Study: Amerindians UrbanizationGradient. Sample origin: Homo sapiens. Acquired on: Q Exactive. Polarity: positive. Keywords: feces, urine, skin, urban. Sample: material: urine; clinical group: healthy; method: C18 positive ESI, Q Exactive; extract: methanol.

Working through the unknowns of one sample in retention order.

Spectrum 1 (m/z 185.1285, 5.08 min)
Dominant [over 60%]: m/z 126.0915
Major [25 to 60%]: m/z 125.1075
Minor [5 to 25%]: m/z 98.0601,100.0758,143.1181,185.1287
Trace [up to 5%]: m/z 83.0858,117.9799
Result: Ion C9H17N2O2+, likely [M+H]+ of C9H16N2O2; structure open. Estimated probability 0.87.
Ranked candidates for C9H16N2O2 [M+H]+: N-[3-(2-oxopyrrolidin-1-yl)propyl]acetamide, CC(=O)NCCCN1CCCC1=O (43%); other (57%)
Peak assignments: m/z 83.0858 C6H11+ loss of C3H6N2O2; m/z 98.0601 C5H8NO+ loss of C4H9NO; m/z 100.0758 C5H10NO+ loss of C4H7NO; m/z 125.1075 C7H13N2+ loss of C2H4O2; m/z 126.0915 C7H12NO+ loss of C2H5NO; m/z 143.1181 C7H15N2O+ loss of C2H2O; m/z 185.1287 C9H17N2O2+ (precursor)

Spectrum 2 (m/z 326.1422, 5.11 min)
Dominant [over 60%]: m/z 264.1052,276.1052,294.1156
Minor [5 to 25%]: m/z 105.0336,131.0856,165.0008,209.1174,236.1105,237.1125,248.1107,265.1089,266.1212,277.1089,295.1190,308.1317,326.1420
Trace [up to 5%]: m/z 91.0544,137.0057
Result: Best ion formula, uncertain: C16H24NO4S+. Estimated probability 0.59.
Peak assignments: m/z 91.0544 C7H7+; m/z 105.0336 C7H5O+; m/z 131.0856 C10H11+ loss of C6H13NO4S; m/z 165.0008 C8H5O2S+ loss of C8H19NO2; m/z 209.1174 C12H17O3+ loss of C4H7NOS; m/z 236.1105 C13H18NOS+ loss of C3H6O3; m/z 237.1125 C13H17O4+ loss of C3H7NS; m/z 248.1107 C14H18NOS+ loss of C2H6O3; m/z 264.1052 C14H18NO2S+ loss of C2H6O2; m/z 266.1212 C14H20NO2S+ loss of C2H4O2; m/z 276.1052 C15H18NO2S+ loss of CH6O2; m/z 294.1156 C15H20NO3S+ loss of CH4O; m/z 308.1317 C16H22NO3S+ loss of H2O; m/z 326.1420 C16H24NO4S+ (precursor)

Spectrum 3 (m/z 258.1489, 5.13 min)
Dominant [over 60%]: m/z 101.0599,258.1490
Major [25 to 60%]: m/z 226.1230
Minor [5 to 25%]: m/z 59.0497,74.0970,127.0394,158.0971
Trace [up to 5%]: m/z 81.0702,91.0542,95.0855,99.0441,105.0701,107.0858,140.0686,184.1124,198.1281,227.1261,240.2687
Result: Ion C16H20NO2+, likely [M+H]+ of C16H19NO2; structure open. Estimated probability 0.83.
Peak assignments: m/z 59.0497 C3H7O+ loss of C13H13NO; m/z 74.0970 C4H12N+ loss of C12H8O2; m/z 81.0702 C6H9+ loss of C10H11NO2; m/z 91.0542 C7H7+ loss of C9H13NO2; m/z 95.0855 C7H11+ loss of C9H9NO2; m/z 99.0441 C5H7O2+ loss of C11H13N; m/z 101.0599 C5H9O2+ loss of C11H11N; m/z 105.0701 C8H9+ loss of C8H11NO2; m/z 107.0858 C8H11+ loss of C8H9NO2; m/z 158.0971 C11H12N+ loss of C5H8O2; m/z 184.1124 C13H14N+ loss of C3H6O2; m/z 198.1281 C14H16N+ loss of C2H4O2; m/z 226.1230 C15H16NO+ loss of CH4O; m/z 258.1490 C16H20NO2+ (precursor)

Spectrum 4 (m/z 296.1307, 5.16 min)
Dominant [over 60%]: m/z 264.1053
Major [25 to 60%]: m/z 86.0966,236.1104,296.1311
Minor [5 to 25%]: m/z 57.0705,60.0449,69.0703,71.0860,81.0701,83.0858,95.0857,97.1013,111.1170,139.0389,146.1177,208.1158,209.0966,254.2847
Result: Mass differences fit CH4O to 264.1053, C2H4O2 to 236.1104. By mass alone: 111.1170 C8H15+, 97.1013 C7H13+, 95.0857 C7H11+, 86.0966 C5H12N+, 83.0858 C6H11+, 81.0701 C6H9+, 71.0860 C5H11+, 69.0703 C5H9+, 60.0449 C2H6NO+, 57.0705 C4H9+. Candidate ion formulas, none certain: C15H22NO3S+, score 0.40. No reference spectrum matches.

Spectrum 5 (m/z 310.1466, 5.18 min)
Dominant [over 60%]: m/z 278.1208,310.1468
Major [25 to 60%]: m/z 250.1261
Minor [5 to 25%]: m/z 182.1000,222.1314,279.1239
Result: Mass differences fit CH4O to 278.1208, C2H4O2 to 250.1261. Candidate ion formulas, none certain: C16H24NO3S+, score 0.60. Top candidate: [M+H]+ of C16H23NO3S. If C16H24NO3S+: fragment formulas: 278.1208 C15H20NO2S+, 250.1261 C14H20NOS+, 222.1314 C13H20NS+, 182.1000 C10H16NS+. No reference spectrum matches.

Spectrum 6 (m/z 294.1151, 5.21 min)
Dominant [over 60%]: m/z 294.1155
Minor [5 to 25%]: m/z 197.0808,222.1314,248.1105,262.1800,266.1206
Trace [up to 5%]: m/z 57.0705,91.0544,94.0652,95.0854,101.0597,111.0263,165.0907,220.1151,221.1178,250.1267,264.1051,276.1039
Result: Mass differences fit H2O to 276.1039, CO to 266.1206, CH2O to 264.1051, CH2O2 to 248.1105. By mass alone: 95.0854 C7H11+, 94.0652 C6H8N+, 91.0544 C7H7+, 57.0705 C4H9+. Candidate ion formulas, none certain: C15H20NO3S+, score 0.34. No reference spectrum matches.

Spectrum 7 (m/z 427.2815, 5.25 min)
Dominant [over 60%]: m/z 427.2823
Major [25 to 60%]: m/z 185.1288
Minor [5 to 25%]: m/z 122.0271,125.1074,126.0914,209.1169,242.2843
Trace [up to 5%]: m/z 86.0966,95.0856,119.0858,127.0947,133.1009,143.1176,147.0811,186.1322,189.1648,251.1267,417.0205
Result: Composition C25H40NaO4+; not identified further. Another ion of the same compound would help confirm this.

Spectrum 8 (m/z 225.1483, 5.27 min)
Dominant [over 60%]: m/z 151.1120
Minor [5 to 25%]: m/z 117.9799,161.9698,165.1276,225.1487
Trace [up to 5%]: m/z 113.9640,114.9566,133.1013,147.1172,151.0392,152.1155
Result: Tentatively Methyl jasmonate, CCC=CCC1C(=O)CCC1CC(=O)OC or a related isomer (C13H20O3, [M+H]+). Estimated probability 0.59.
Ranked candidates for C13H20O3 [M+H]+: Methyl jasmonate, CCC=CCC1C(=O)CCC1CC(=O)OC (48%); other (52%)
Peak assignments: m/z 151.1120 C10H15O+ loss of C3H6O2; m/z 165.1276 C11H17O+ loss of C2H4O2; m/z 225.1487 C13H21O3+ (precursor)

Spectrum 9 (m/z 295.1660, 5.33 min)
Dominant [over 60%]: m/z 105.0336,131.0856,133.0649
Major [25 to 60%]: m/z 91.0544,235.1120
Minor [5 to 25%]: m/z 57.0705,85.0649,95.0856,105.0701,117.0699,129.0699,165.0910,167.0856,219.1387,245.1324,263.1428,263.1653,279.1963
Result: By mass alone: 131.0856 C10H11+, 129.0699 C10H9+, 117.0699 C9H9+, 105.0701 C8H9+, 95.0856 C7H11+, 91.0544 C7H7+, 57.0705 C4H9+. Candidate ion formulas, none certain: C15H23N2O4+, score 0.16. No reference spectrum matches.

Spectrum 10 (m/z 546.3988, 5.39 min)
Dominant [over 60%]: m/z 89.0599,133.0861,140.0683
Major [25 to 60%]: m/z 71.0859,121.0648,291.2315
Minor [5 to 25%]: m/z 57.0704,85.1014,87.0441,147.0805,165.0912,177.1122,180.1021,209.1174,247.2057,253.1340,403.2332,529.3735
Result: Tentatively CCCCCCCCCc1ccc(OCCOCCOCCOCCOCCOCCOCCO)cc1 or a related isomer (C29H52O8, [M+NH4]+). Class: Benzene and substituted derivatives. Estimated probability 0.52.
Ranked candidates for C29H52O8 [M+NH4]+: CCCCCCCCCc1ccc(OCCOCCOCCOCCOCCOCCOCCO)cc1 (21%); CCCCCCC(C)(C)c1ccc(OCCOCCOCCOCCOCCOCCOCCO)cc1 (18%); other (61%)
Peak assignments: m/z 57.0704 C4H9+; m/z 71.0859 C5H11+; m/z 85.1014 C6H13+; m/z 87.0441 C4H7O2+; m/z 121.0648 C8H9O+; m/z 147.0805 C10H11O+; m/z 165.0912 C10H13O2+; m/z 180.1021 C10H14NO2+; m/z 209.1174 C12H17O3+; m/z 247.2057 C17H27O+; m/z 291.2315 C19H31O2+; m/z 403.2332 C20H35O8+ loss of C9H21N; m/z 529.3735 C29H53O8+ loss of NH3

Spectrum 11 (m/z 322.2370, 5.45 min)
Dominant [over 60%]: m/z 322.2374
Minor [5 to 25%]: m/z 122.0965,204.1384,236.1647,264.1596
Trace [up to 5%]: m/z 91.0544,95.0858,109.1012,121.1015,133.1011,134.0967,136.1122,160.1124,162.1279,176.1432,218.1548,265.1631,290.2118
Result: Best ion formula, uncertain: C19H32NO3+. Estimated probability 0.58.
Peak assignments: m/z 91.0544 C7H7+; m/z 95.0858 C7H11+; m/z 109.1012 C8H13+; m/z 121.1015 C9H13+; m/z 122.0965 C8H12N+; m/z 133.1011 C10H13+ loss of C9H19NO3; m/z 134.0967 C9H12N+ loss of C10H20O3; m/z 136.1122 C9H14N+ loss of C10H18O3; m/z 160.1124 C11H14N+ loss of C8H18O3; m/z 162.1279 C11H16N+ loss of C8H16O3; m/z 176.1432 C12H18N+ loss of C7H14O3; m/z 204.1384 C13H18NO+ loss of C6H14O2; m/z 218.1548 C14H20NO+ loss of C5H12O2; m/z 236.1647 C14H22NO2+ loss of C5H10O; m/z 264.1596 C15H22NO3+ loss of C4H10; m/z 290.2118 C18H28NO2+ loss of CH4O; m/z 322.2374 C19H32NO3+ (precursor)

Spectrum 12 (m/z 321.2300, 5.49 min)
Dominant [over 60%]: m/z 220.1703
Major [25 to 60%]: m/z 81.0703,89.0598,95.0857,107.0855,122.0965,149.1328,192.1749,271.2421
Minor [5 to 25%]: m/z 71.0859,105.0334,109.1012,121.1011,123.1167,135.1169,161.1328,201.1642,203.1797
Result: By mass alone: 161.1328 C12H17+, 149.1328 C11H17+, 135.1169 C10H15+, 123.1167 C9H15+, 122.0965 C8H12N+, 121.1011 C9H13+, 109.1012 C8H13+, 107.0855 C8H11+, 95.0857 C7H11+, 89.0598 C4H9O2+, 81.0703 C6H9+, 71.0859 C5H11+. Formula: undetermined. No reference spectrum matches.

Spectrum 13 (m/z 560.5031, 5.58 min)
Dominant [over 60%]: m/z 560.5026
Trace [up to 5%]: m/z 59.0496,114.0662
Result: A weak lead: Cer 34:1;O2, C34H67NO3, [M+Na]+. Another ion of the same compound would help confirm this. Estimated probability 0.63.
Peak assignments: m/z 59.0496 C3H7O+; m/z 560.5026 C34H67NNaO3+ (precursor)

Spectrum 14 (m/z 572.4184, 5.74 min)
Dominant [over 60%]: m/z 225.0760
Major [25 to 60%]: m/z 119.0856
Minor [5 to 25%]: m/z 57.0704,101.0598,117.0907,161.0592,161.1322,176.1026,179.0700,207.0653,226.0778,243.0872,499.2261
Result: By mass alone: 161.1322 C12H17+, 119.0856 C9H11+, 57.0704 C4H9+. Formula: undetermined. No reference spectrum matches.

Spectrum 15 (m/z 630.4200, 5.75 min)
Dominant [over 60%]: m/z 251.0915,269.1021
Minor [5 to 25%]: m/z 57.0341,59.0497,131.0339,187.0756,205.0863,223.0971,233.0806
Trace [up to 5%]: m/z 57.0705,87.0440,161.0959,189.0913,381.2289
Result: By mass alone: 59.0497 C3H7O+, 57.0341 C3H5O+. Formula: undetermined. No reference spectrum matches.

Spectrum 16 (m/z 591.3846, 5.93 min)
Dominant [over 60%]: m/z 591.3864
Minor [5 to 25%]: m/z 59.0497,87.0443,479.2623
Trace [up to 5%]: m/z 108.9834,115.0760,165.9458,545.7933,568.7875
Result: By mass alone: 115.0760 C6H11O2+, 87.0443 C4H7O2+, 59.0497 C3H7O+. Formula: undetermined. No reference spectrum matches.

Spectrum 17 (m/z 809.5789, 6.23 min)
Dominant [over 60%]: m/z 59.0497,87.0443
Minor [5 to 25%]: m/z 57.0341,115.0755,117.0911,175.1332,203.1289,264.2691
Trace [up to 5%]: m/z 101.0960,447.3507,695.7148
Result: By mass alone: 87.0443 C4H7O2+, 59.0497 C3H7O+, 57.0341 C3H5O+. Formula: undetermined. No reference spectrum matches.

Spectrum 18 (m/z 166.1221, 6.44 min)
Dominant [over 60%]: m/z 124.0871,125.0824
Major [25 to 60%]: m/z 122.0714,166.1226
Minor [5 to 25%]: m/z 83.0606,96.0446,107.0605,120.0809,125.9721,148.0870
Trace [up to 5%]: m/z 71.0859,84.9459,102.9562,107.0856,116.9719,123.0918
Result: Mass differences fit C2H6O to 120.0809. By mass alone: 120.0809 C8H10N+, 107.0605 C6H7N2+. Formula: undetermined. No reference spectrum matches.

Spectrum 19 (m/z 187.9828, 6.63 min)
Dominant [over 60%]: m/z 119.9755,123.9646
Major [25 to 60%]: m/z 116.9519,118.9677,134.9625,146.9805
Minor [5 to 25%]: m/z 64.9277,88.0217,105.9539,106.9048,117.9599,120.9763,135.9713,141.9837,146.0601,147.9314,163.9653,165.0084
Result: Reads as inorganic or metal-containing ion. Estimated probability 0.80.

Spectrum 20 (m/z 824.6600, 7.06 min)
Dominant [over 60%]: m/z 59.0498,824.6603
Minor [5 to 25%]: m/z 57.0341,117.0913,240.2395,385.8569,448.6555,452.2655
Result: Likely the lipid HexCer 40:0;O3 (C46H91NO9, [M+Na]+). Another ion of the same compound would help confirm this. Estimated probability 0.79.
Peak assignments: m/z 57.0341 C3H5O+; m/z 59.0498 C3H7O+; m/z 117.0913 C6H13O2+; m/z 824.6603 C46H91NNaO9+ (precursor)

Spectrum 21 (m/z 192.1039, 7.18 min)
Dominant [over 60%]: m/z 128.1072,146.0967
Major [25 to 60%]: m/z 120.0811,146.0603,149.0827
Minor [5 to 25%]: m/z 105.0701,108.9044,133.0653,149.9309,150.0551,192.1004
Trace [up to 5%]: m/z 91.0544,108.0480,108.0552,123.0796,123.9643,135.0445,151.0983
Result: By mass alone: 146.0967 C10H12N+, 120.0811 C8H10N+, 105.0701 C8H9+. Formula: undetermined. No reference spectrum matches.

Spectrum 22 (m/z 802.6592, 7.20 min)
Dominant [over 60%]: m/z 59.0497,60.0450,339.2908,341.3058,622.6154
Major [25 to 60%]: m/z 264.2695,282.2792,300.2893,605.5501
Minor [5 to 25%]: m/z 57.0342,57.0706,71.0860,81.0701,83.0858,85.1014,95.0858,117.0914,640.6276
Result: By mass alone: 95.0858 C7H11+, 85.1014 C6H13+, 83.0858 C6H11+, 81.0701 C6H9+, 71.0860 C5H11+, 60.0450 C2H6NO+, 59.0497 C3H7O+, 57.0706 C4H9+, 57.0342 C3H5O+. Formula: undetermined. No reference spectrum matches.

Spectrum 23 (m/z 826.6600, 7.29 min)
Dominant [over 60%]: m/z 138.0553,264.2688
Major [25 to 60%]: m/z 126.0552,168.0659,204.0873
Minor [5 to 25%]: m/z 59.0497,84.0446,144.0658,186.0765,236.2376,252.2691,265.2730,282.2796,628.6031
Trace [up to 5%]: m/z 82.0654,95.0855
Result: Ion C44H92NO12+, likely [2M+NH4]+ of C22H44O6; structure open. Another ion of the same compound would help confirm this. Estimated probability 0.70.
Peak assignments: m/z 59.0497 C3H7O+; m/z 84.0446 C4H6NO+; m/z 126.0552 C6H8NO2+; m/z 138.0553 C7H8NO2+; m/z 144.0658 C6H10NO3+; m/z 168.0659 C8H10NO3+; m/z 186.0765 C8H12NO4+; m/z 204.0873 C8H14NO5+; m/z 236.2376 C16H30N+; m/z 252.2691 C17H34N+; m/z 264.2688 C18H34N+; m/z 282.2796 C18H36NO+; m/z 628.6031 C42H78NO2+ loss of C2H14O10

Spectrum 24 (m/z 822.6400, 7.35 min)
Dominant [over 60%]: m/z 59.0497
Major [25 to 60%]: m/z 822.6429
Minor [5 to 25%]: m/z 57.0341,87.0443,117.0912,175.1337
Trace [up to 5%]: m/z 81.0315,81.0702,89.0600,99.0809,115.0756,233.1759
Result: Best ion formula, uncertain: C46H89NNaO9+. Another ion of the same compound would help confirm this. Estimated probability 0.52.
Peak assignments: m/z 57.0341 C3H5O+; m/z 59.0497 C3H7O+; m/z 81.0315 C3H6NaO+; m/z 87.0443 C4H7O2+; m/z 117.0912 C6H13O2+; m/z 175.1337 C9H19O3+; m/z 822.6429 C46H89NNaO9+ (precursor)

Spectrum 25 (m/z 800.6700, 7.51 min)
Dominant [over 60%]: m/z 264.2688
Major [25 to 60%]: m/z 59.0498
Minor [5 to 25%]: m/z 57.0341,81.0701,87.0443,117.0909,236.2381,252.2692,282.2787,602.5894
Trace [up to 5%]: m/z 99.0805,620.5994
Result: By mass alone: 87.0443 C4H7O2+, 81.0701 C6H9+, 59.0498 C3H7O+, 57.0341 C3H5O+. Formula: undetermined. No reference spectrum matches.
